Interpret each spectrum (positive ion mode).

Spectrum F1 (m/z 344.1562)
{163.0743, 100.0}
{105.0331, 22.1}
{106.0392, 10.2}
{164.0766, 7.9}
Tentatively Di(propylene glycol) dibenzoate, CC(COCC(C)OC(=O)c1ccccc1)OC(=O)c1ccccc1 (C20H22O5, [M+H]+). The selected precursor is its M+1 isotope peak. RT 441 s.

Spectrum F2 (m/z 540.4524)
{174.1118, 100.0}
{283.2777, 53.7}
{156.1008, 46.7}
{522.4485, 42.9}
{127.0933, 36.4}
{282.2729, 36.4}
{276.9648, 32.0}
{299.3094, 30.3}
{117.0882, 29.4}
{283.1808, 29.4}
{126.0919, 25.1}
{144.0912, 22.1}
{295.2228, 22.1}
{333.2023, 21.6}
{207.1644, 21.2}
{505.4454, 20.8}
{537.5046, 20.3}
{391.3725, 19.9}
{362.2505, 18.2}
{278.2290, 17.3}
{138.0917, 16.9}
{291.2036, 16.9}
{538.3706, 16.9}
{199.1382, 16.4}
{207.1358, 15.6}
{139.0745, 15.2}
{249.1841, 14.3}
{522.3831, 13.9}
Tentative composition C32H60NO5+. The selected precursor is its M+2 isotope peak. RT 510 s.

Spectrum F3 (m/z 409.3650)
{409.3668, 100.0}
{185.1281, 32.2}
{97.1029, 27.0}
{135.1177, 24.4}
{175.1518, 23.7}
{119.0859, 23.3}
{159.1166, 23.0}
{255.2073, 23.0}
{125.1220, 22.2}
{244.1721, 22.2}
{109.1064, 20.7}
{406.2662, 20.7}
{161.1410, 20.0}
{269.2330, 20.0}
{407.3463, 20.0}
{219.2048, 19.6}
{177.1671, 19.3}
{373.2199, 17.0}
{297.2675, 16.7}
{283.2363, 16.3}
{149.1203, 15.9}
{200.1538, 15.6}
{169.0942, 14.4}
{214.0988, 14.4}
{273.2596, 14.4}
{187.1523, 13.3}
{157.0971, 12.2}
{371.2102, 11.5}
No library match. No formula scored well. Small ions: 161.1410 C6H17N4O+, 135.1177 C10H15+, 97.1029 C7H13+. RT 554 s.

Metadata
Species: Homo sapiens
Acquired on: maXis
Treatment: decomposition of donor body outdoors
Extract: 80% methanol
Clinical group: deceased
Material: skin swab
Method: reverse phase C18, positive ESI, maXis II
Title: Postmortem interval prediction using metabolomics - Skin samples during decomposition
